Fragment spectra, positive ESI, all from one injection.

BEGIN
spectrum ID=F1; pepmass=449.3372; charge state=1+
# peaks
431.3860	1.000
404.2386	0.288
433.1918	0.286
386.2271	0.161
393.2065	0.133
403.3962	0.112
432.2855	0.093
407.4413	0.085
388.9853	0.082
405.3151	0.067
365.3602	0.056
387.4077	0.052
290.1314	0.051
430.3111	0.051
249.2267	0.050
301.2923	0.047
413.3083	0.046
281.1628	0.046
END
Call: Best ion formula, uncertain: C26H45N2O4+. A better scan would help confirm this. Much of the strong signal is not assigned to this ion. Retention 1787 s.

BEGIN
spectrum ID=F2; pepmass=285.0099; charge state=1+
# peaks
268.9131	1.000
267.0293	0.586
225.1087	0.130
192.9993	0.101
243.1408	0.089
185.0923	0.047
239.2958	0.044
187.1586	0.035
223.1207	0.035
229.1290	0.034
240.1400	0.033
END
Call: Likely inorganic or metal-containing ion. A better scan would help confirm this. (p = 0.78). Retention 1713 s.

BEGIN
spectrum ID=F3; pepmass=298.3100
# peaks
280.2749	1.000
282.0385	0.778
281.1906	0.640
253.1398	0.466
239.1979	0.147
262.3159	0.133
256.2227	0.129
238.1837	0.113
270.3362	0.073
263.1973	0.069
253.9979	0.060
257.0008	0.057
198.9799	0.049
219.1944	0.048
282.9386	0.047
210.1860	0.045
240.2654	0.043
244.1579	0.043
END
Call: Ion formula C19H40NO+; adduct and structure open. Retention 1725 s.

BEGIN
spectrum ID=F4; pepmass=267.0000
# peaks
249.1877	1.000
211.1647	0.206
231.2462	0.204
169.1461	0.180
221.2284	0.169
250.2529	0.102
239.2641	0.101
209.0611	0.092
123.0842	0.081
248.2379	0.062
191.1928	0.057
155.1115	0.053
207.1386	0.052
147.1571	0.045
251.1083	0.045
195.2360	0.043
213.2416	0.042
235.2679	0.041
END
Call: Likely inorganic or metal-containing ion. A better scan would help confirm this. (p = 0.76). Retention 1709 s.

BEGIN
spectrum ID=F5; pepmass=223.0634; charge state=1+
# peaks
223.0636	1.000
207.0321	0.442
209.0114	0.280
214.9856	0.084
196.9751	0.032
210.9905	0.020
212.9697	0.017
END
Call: Likely siloxane background ion. (p = 0.95). Retention 1711 s.

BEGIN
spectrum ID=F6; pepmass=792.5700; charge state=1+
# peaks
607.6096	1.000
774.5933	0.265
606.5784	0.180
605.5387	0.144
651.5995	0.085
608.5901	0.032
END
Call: Best ion formula, uncertain: C42H83NO10P+. A better scan would help confirm this. Retention 1680 s.

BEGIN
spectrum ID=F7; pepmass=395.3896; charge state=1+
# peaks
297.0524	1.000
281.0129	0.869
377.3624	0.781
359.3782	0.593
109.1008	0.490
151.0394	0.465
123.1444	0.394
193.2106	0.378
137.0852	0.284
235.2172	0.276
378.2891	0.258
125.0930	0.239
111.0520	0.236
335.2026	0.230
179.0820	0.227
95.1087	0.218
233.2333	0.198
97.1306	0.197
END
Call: Ion formula C26H51O2+; adduct and structure open. A better scan would help confirm this. Much of the strong signal is not assigned to this ion. Retention 1682 s.

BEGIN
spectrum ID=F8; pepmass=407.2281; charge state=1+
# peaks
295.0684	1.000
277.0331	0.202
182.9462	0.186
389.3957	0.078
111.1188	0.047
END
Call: Ion formula C20H39O4S2+; adduct and structure open. A better scan would help confirm this. Much of the strong signal is not assigned to this ion. Retention 1673 s.

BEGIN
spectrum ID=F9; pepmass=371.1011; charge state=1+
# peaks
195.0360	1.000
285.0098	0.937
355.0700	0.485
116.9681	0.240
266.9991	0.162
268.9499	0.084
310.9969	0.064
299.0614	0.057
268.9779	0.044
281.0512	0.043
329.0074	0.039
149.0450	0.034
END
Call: Likely siloxane background ion. (p = 0.95). Retention 1705 s.

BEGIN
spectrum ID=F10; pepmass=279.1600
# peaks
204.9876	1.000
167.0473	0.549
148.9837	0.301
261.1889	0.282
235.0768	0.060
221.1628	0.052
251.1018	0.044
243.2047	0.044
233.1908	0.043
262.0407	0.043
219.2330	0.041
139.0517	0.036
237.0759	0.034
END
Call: Best ion formula, uncertain: C16H23O4+. A better scan would help confirm this. Much of the strong signal is not assigned to this ion. Retention 1792 s.

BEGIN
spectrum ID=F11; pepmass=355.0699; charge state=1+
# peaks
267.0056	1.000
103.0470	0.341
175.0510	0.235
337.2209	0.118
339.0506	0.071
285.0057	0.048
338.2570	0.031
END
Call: Likely siloxane background ion. A better scan would help confirm this. (p = 0.93). Retention 1703 s.

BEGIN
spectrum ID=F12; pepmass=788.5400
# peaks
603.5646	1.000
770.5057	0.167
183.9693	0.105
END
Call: C42H79NO10P+; most likely C42H75O10P as [M+NH4]+. No structure assigned. A better scan would help confirm this. (p = 0.76). Retention 1752 s.

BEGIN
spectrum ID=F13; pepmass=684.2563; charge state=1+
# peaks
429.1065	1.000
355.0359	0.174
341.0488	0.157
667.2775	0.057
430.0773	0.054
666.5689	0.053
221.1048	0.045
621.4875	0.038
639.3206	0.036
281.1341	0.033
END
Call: Likely siloxane background ion. A better scan would help confirm this. (p = 0.93). Retention 1714 s.

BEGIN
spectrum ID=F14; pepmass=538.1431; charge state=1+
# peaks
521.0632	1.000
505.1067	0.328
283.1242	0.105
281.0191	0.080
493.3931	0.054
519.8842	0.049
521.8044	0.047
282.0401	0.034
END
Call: Likely siloxane background ion. A better scan would help confirm this. (p = 0.80). Retention 1756 s.

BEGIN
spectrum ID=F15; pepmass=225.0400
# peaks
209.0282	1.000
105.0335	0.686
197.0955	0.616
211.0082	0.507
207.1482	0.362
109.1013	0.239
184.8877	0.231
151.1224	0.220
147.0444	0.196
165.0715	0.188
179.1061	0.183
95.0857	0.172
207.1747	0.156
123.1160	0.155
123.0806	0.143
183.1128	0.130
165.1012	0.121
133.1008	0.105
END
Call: No confident match or formula. Retention 1743 s.

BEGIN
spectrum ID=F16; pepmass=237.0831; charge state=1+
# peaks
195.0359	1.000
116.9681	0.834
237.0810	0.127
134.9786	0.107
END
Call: Likely calcium adduct ion: CaC8H21O3S+. (p = 0.93). Retention 1666 s.

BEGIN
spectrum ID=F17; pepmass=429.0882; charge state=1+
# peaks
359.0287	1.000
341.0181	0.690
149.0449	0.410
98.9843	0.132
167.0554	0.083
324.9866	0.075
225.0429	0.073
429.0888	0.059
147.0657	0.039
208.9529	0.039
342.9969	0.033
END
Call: Likely siloxane background ion. (p = 0.95). Retention 1718 s.

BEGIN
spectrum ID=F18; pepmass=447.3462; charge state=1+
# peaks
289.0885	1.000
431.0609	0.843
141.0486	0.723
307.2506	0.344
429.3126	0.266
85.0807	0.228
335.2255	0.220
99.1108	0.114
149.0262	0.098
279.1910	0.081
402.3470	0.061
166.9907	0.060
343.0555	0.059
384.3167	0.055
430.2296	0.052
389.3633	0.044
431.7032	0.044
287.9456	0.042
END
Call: Best ion formula, uncertain: C28H47O4+. Much of the strong signal is not assigned to this ion. Retention 1775 s.

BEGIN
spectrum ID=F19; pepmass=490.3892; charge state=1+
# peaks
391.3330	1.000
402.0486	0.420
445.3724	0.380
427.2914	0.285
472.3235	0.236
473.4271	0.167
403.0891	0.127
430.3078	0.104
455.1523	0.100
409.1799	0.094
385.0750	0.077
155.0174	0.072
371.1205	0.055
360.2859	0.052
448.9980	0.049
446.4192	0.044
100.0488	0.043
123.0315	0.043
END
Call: Best ion formula, uncertain: C30H52NO4+. A better scan would help confirm this. Much of the strong signal is not assigned to this ion. Retention 1791 s.

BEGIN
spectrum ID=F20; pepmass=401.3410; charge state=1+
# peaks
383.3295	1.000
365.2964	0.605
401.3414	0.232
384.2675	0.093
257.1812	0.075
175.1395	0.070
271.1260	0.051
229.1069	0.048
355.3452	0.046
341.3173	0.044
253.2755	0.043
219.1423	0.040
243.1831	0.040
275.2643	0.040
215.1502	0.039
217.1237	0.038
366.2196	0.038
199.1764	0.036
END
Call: C27H45O2+; most likely C27H44O2 as [M+H]+. No structure assigned. (p = 0.85). Retention 1758 s.
Assigned peaks: 383.3295 C27H43O+ (H2O lost) | 401.3414 C27H45O2+ precursor
Chance of each structure for C27H44O2 [M+H]+: Colestolone, CC(C)CCCC(C)C1CC(=O)C2=C3CCC4CC(O)CCC4(C)C3CCC21C: 0.28 | CC(C)CCCC(C)C1CCC2C3=C(CCC21C)C1(C)CCC(O)CC1CC3=O: 0.15 | cholesta-5,7-dien-3beta,4beta-diol, CC(C)CCCC(C)C1CCC2C3=CC=C4C(O)C(O)CCC4(C)C3CCC21C: 0.11 | CC(C)CCCC(C)C1CCC2=C3C(=O)CC4CC(O)CCC4(C)C3CCC21C: 0.09 | CC(C)CCCC(C)C1CCC2C3=C(C(=O)CC21C)C1(C)CCC(O)CC1CC3: 0.07 | other: 0.30

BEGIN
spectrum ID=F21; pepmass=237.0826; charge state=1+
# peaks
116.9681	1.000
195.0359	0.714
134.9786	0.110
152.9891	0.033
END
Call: Likely calcium adduct ion: CaC8H21O3S+. (p = 0.93). Retention 1733 s.

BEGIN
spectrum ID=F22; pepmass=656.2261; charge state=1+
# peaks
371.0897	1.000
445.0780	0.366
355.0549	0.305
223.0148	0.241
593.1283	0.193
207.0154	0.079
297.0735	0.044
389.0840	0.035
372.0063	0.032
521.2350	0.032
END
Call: Likely siloxane background ion. A better scan would help confirm this. (p = 0.93). Retention 1693 s.

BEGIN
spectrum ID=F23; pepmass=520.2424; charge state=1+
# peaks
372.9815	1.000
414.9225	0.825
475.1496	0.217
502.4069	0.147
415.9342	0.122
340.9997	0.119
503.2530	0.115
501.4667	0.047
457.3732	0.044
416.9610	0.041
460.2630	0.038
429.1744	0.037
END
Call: Likely siloxane background ion. A better scan would help confirm this. (p = 0.93). Retention 1753 s.

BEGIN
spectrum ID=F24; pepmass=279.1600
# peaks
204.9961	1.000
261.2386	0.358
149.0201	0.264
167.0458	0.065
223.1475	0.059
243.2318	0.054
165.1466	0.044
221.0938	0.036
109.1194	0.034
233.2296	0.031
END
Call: Ion formula C16H23O4+; adduct and structure open. A better scan would help confirm this. Much of the strong signal is not assigned to this ion. Retention 1678 s.

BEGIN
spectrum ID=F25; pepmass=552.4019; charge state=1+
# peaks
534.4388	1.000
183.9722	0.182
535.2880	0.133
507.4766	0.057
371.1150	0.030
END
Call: Best ion formula, uncertain: C28H59NO7P+. Much of the strong signal is not assigned to this ion. Retention 1698 s.

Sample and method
Species: Mus musculus
Mass spectrometer: LTQ Orbitrap Velos
Method: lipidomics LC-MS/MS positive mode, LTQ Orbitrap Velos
Time: 2 days
Material: lung
Study: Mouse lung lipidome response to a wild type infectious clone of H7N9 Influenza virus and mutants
